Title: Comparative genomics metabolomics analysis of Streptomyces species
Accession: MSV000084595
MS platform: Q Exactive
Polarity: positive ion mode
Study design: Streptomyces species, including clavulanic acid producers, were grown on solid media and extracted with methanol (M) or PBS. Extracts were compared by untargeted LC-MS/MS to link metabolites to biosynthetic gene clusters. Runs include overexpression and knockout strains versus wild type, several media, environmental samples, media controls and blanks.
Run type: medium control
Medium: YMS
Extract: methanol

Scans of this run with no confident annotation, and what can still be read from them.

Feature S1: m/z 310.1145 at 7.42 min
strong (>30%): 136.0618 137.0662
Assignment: C12H16N5O5+; most likely C12H15N5O5 as [M+H]+. No structure assigned. Likely class: Purine nucleosides.
Peaks: m/z 136.0618 C5H6N5+
Candidates for C12H15N5O5 [M+H]+, with the chance of each: CC(=O)OCC1OC(n2cnc3c(N)ncnc32)C(O)C1O: 31%; CCOC(=O)C1OC(n2cnc3c(N)ncnc32)C(O)C1O: 10%; CC(=O)OC1C(O)C(CO)OC1n1cnc2c(N)ncnc21: 6%; Nc1ncnc2c1ncn2C1OC(CCC(=O)O)C(O)C1O: 4%; other: 49%

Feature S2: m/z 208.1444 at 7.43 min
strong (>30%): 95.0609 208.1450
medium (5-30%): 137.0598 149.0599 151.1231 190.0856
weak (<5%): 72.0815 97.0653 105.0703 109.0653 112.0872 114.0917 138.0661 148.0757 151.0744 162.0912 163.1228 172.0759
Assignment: C11H18N3O+; most likely C11H17N3O as [M+H]+. No structure assigned.
Peaks: m/z 72.0815 C4H10N+; m/z 95.0609 C5H7N2+; m/z 105.0703 C8H9+; m/z 109.0653 C7H9O+ loss of C4H9N3; m/z 112.0872 C5H10N3+ loss of C6H8O; m/z 114.0917 C6H12NO+ loss of C5H6N2; m/z 148.0757 C9H10NO+ loss of C2H8N2; m/z 151.1231 C9H15N2+ loss of C2H3NO; m/z 162.0912 C10H12NO+ loss of CH6N2; m/z 163.1228 C10H15N2+ loss of CH3NO; m/z 208.1450 C11H18N3O+ (precursor)

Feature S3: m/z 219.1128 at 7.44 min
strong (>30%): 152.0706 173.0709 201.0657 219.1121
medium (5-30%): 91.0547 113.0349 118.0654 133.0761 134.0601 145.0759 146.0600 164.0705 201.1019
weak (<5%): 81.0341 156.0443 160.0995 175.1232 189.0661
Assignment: Ion formula C12H15N2O2+; adduct and structure open.
Peaks: m/z 81.0341 C5H5O+; m/z 91.0547 C7H7+; m/z 113.0349 C4H5N2O2+; m/z 118.0654 C8H8N+; m/z 133.0761 C8H9N2+ loss of C4H6O2; m/z 134.0601 C8H8NO+ loss of C4H7NO; m/z 145.0759 C9H9N2+ loss of C3H6O2; m/z 146.0600 C9H8NO+ loss of C3H7NO; m/z 152.0706 C8H10NO2+ loss of C4H5N; m/z 156.0443 C10H6NO+ loss of C2H9NO; m/z 164.0705 C9H10NO2+ loss of C3H5N; m/z 173.0709 C10H9N2O+ loss of C2H6O; m/z 175.1232 C11H15N2+ loss of CO2; m/z 189.0661 C10H9N2O2+ loss of C2H6; m/z 201.1019 C12H13N2O+ loss of H2O; m/z 219.1121 C12H15N2O2+ (precursor)

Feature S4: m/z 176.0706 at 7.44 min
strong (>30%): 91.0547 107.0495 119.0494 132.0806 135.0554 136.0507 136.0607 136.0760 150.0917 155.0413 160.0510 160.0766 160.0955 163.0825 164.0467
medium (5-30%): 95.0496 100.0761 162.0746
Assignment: Ion formula C10H10NO2+; adduct and structure open.

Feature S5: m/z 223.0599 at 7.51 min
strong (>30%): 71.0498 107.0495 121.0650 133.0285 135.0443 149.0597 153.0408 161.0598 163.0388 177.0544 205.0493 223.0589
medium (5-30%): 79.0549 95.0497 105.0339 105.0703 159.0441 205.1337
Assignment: C11H11O5+; most likely C11H10O5 as [M+H]+. No structure assigned.
Peaks: m/z 71.0498 C4H7O+; m/z 79.0549 C6H7+; m/z 95.0497 C6H7O+; m/z 105.0339 C7H5O+; m/z 105.0703 C8H9+; m/z 107.0495 C7H7O+; m/z 121.0650 C8H9O+; m/z 133.0285 C8H5O2+ loss of C3H6O3; m/z 135.0443 C8H7O2+ loss of C3H4O3; m/z 149.0597 C9H9O2+ loss of C2H2O3; m/z 159.0441 C10H7O2+ loss of CH2O2 + H2O; m/z 161.0598 C10H9O2+ loss of CH2O3; m/z 163.0388 C9H7O3+ loss of C2H4O2; m/z 177.0544 C10H9O3+ loss of CH2O2; m/z 205.0493 C11H9O4+ loss of H2O; m/z 223.0589 C11H11O5+ (precursor)

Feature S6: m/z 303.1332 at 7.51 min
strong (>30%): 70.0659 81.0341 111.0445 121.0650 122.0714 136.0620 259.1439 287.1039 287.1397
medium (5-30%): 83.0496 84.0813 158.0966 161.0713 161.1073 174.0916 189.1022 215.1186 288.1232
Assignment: Tentative formulas, best first: C16H19N2O4+ 0.24. Neutral losses: CO2 to 259.1439, C5H7NO3 to 174.0916. Low-mass fragments fit 161.1073 C10H13N2+, 158.0966 C11H12N+, 136.0620 C5H6N5+, 122.0714 C6H8N3+, 121.0650 C8H9O+, 111.0445 C6H7O2+, 84.0813 C5H10N+, 83.0496 C5H7O+, 81.0341 C5H5O+.

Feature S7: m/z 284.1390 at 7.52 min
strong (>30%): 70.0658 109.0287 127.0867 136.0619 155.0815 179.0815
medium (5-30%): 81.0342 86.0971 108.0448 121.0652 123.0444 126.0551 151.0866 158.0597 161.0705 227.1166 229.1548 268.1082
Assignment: Best ion formula, uncertain: C16H18N3O2+. This scan alone may not settle the call.
Peaks: m/z 70.0658 C4H8N+; m/z 81.0342 C5H5O+; m/z 86.0971 C5H12N+; m/z 108.0448 C6H6NO+; m/z 109.0287 C6H5O2+; m/z 121.0652 C8H9O+; m/z 123.0444 C7H7O2+; m/z 126.0551 C6H8NO2+; m/z 127.0867 C6H11N2O+; m/z 151.0866 C8H11N2O+; m/z 155.0815 C7H11N2O2+; m/z 158.0597 C10H8NO+; m/z 161.0705 C9H9N2O+; m/z 179.0815 C9H11N2O2+; m/z 268.1082 C15H14N3O2+ loss of CH4

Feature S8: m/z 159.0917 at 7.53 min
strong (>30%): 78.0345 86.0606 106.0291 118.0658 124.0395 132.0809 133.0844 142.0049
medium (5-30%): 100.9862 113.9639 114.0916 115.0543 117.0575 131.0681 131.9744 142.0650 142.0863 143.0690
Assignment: Best ion formula, uncertain: C10H11N2+. Much of the strong signal is not assigned to this ion.

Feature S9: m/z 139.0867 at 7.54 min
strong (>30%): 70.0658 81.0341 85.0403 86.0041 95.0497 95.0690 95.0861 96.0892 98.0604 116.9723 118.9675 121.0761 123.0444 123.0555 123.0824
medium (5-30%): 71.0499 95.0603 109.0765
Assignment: Best ion formula, uncertain: C7H11N2O+.

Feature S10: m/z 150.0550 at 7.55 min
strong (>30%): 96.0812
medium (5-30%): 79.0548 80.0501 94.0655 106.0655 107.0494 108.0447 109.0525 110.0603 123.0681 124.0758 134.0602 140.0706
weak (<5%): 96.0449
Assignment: Ion formula C8H8NO2+; adduct and structure open. Much of the strong signal is not assigned to this ion.

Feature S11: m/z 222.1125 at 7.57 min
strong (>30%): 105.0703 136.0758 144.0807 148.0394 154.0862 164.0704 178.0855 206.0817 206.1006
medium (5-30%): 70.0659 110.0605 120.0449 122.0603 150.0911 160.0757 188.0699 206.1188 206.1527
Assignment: C12H16NO3+; most likely C12H15NO3 as [M+H]+. No structure assigned.
Peaks: m/z 70.0659 C4H8N+; m/z 105.0703 C8H9+; m/z 110.0605 C6H8NO+; m/z 120.0449 C7H6NO+; m/z 122.0603 C7H8NO+; m/z 136.0758 C8H10NO+ loss of C4H6O2; m/z 144.0807 C10H10N+ loss of C2H6O3; m/z 148.0394 C8H6NO2+ loss of C4H10O; m/z 150.0911 C9H12NO+ loss of C3H4O2; m/z 154.0862 C8H12NO2+ loss of C4H4O; m/z 160.0757 C10H10NO+ loss of C2H6O2; m/z 164.0704 C9H10NO2+ loss of C3H6O; m/z 206.0817 C11H12NO3+ loss of CH4

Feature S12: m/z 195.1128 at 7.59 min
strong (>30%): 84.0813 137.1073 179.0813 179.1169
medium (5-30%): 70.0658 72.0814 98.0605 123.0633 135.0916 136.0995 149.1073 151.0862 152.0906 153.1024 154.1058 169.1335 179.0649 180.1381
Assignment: C10H15N2O2+; most likely C10H14N2O2 as [M+H]+. No structure assigned.
Peaks: m/z 70.0658 C4H8N+; m/z 72.0814 C4H10N+; m/z 84.0813 C5H10N+; m/z 98.0605 C5H8NO+ loss of C5H7NO; m/z 135.0916 C8H11N2+ loss of C2H4O2; m/z 137.1073 C8H13N2+ loss of C2H2O2; m/z 149.1073 C9H13N2+ loss of CH2O2; m/z 151.0862 C8H11N2O+ loss of C2H4O; m/z 153.1024 C8H13N2O+ loss of C2H2O; m/z 179.0813 C9H11N2O2+ loss of CH4

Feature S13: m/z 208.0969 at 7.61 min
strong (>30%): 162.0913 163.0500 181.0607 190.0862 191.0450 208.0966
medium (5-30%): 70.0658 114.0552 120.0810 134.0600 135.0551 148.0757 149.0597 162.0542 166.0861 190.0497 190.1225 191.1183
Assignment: Best ion formula, uncertain: C11H14NO3+.

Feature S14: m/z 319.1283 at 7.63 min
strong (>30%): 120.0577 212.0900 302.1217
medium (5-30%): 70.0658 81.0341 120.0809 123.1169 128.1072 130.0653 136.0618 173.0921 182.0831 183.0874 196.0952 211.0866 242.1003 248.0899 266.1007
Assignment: Low-mass fragments fit 173.0921 C7H13N2O3+, 136.0618 C5H6N5+, 130.0653 C9H8N+, 128.1072 C7H14NO+, 123.1169 C9H15+, 120.0809 C8H10N+, 81.0341 C5H5O+, 70.0658 C4H8N+.

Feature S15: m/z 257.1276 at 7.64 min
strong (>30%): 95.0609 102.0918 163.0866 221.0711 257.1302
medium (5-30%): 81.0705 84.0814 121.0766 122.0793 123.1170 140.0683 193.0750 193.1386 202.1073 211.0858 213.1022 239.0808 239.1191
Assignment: Neutral losses: C2H6O to 211.0858. Low-mass fragments fit 123.1170 C9H15+, 121.0766 C7H9N2+, 102.0918 C5H12NO+, 95.0609 C5H7N2+, 84.0814 C5H10N+, 81.0705 C6H9+.

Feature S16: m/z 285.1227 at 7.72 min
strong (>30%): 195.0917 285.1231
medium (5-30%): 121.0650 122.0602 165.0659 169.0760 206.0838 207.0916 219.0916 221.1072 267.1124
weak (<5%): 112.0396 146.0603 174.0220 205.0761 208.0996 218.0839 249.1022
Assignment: Best ion formula, uncertain: C16H17N2O3+. This scan alone may not settle the call.
Peaks: m/z 112.0396 C5H6NO2+; m/z 121.0650 C8H9O+; m/z 122.0602 C7H8NO+; m/z 146.0603 C9H8NO+; m/z 165.0659 C8H9N2O2+; m/z 169.0760 C11H9N2+; m/z 195.0917 C13H11N2+ loss of C3H6O3; m/z 205.0761 C14H9N2+ loss of C2H8O3; m/z 206.0838 C14H10N2+•; m/z 207.0916 C14H11N2+ loss of C2H6O3; m/z 218.0839 C15H10N2+•; m/z 219.0916 C15H11N2+ loss of CH6O3; m/z 221.1072 C15H13N2+ loss of CH2O2 + H2O; m/z 249.1022 C16H13N2O+ loss of 2 H2O; m/z 267.1124 C16H15N2O2+ loss of H2O; m/z 285.1231 C16H17N2O3+ (precursor)

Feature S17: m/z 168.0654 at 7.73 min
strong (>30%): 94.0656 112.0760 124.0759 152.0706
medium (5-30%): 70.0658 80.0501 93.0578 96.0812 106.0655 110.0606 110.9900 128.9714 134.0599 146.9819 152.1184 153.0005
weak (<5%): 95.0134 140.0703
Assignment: Ion formula C8H10NO3+; adduct and structure open.
Peaks: m/z 70.0658 C4H8N+ loss of C4H2O3; m/z 80.0501 C5H6N+ loss of C3H4O3; m/z 94.0656 C6H8N+ loss of C2H2O3; m/z 95.0134 C5H3O2+ loss of C3H7NO; m/z 96.0812 C6H10N+ loss of C2O3; m/z 106.0655 C7H8N+ loss of CH2O3; m/z 110.0606 C6H8NO+ loss of C2H2O2; m/z 112.0760 C6H10NO+ loss of C2O2; m/z 124.0759 C7H10NO+ loss of CO2; m/z 140.0703 C7H10NO2+ loss of CO

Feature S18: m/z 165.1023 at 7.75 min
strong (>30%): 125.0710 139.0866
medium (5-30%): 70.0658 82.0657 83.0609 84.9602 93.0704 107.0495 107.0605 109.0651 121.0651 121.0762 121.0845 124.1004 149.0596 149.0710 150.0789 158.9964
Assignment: Best ion formula, uncertain: C9H13N2O+.
Peaks: m/z 70.0658 C4H8N+ loss of C5H5NO; m/z 82.0657 C5H8N+ loss of C4H5NO; m/z 83.0609 C4H7N2+ loss of C5H6O; m/z 93.0704 C7H9+ loss of C2H4N2O; m/z 107.0495 C7H7O+ loss of C2H6N2; m/z 107.0605 C6H7N2+ loss of C3H6O; m/z 109.0651 C7H9O+ loss of C2H4N2; m/z 121.0651 C8H9O+ loss of CH4N2; m/z 121.0762 C7H9N2+ loss of C2H4O; m/z 125.0710 C6H9N2O+ loss of C3H4; m/z 139.0866 C7H11N2O+ loss of C2H2; m/z 149.0710 C8H9N2O+ loss of CH4; m/z 150.0789 C8H10N2O+•

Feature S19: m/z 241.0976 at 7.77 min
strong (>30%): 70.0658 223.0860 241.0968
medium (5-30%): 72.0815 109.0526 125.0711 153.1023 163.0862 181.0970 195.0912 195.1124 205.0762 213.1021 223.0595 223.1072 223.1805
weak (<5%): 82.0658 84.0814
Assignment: Neutral losses: CO to 213.1021, 2 H2O to 205.0762. Low-mass fragments fit 84.0814 C5H10N+, 82.0658 C5H8N+.

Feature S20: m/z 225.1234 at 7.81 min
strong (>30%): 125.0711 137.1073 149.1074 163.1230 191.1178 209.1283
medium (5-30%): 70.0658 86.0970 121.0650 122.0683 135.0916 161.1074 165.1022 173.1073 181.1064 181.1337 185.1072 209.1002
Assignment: Ion formula C11H17N2O3+; adduct and structure open.
Peaks: m/z 70.0658 C4H8N+; m/z 86.0970 C5H12N+; m/z 121.0650 C8H9O+; m/z 125.0711 C6H9N2O+; m/z 135.0916 C8H11N2+ loss of C3H6O3; m/z 137.1073 C8H13N2+ loss of C3H4O3; m/z 149.1074 C9H13N2+ loss of C2H4O3; m/z 161.1074 C10H13N2+ loss of CH2O2 + H2O; m/z 163.1230 C10H15N2+ loss of CH2O3; m/z 165.1022 C9H13N2O+ loss of C2H4O2; m/z 181.1337 C10H17N2O+ loss of CO2

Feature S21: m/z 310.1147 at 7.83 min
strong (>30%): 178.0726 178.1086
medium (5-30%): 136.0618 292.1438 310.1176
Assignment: [M+H]+ of C12H15N5O5; best candidate, uncertain: CC(=O)Nc1ncnc2c1ncn2C1OC(CO)C(O)C1O. Likely class: Purine nucleosides.
Peaks: m/z 136.0618 C5H6N5+; m/z 178.0726 C7H8N5O+; m/z 310.1176 C12H16N5O5+ (precursor)
Candidates for C12H15N5O5 [M+H]+, with the chance of each: CC(=O)Nc1ncnc2c1ncn2C1OC(CO)C(O)C1O: 64%; COc1ncnc2c(NC3OC(CO)C(O)C3O)ncnc12: 10%; other: 26%

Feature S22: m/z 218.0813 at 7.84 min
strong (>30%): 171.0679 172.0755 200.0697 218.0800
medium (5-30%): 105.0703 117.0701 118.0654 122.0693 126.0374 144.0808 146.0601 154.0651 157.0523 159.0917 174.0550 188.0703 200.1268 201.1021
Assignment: Neutral losses: CH2O2 to 172.0755, C2H2O3 to 144.0808. Low-mass fragments fit 172.0755 C11H10NO+, 144.0808 C10H10N+, 118.0654 C8H8N+, 117.0701 C9H9+, 105.0703 C8H9+.

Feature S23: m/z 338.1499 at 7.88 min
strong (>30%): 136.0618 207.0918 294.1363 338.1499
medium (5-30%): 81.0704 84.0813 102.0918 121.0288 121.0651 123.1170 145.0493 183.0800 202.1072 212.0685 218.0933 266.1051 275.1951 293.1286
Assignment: Best ion formula, uncertain: C19H20N3O3+.
Peaks: m/z 81.0704 C6H9+; m/z 84.0813 C5H10N+; m/z 102.0918 C5H12NO+; m/z 121.0288 C7H5O2+; m/z 121.0651 C8H9O+; m/z 123.1170 C9H15+; m/z 183.0800 C13H11O+; m/z 207.0918 C14H11N2+; m/z 218.0933 C11H12N3O2+; m/z 266.1051 C16H14N2O2+•; m/z 293.1286 C18H17N2O2+ loss of CH3NO; m/z 294.1363 C18H18N2O2+•; m/z 338.1499 C19H20N3O3+ (precursor)

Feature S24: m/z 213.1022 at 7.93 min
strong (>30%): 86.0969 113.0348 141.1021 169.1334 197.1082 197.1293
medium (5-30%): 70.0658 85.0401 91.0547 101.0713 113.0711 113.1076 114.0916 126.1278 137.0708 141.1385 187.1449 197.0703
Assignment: Best ion formula, uncertain: C13H13N2O+. This scan alone may not settle the call. Much of the strong signal is not assigned to this ion.

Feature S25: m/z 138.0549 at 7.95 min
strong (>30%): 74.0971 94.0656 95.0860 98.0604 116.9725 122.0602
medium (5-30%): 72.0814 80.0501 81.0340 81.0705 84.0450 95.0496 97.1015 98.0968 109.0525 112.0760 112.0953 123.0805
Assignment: Ion formula C7H8NO2+; adduct and structure open.
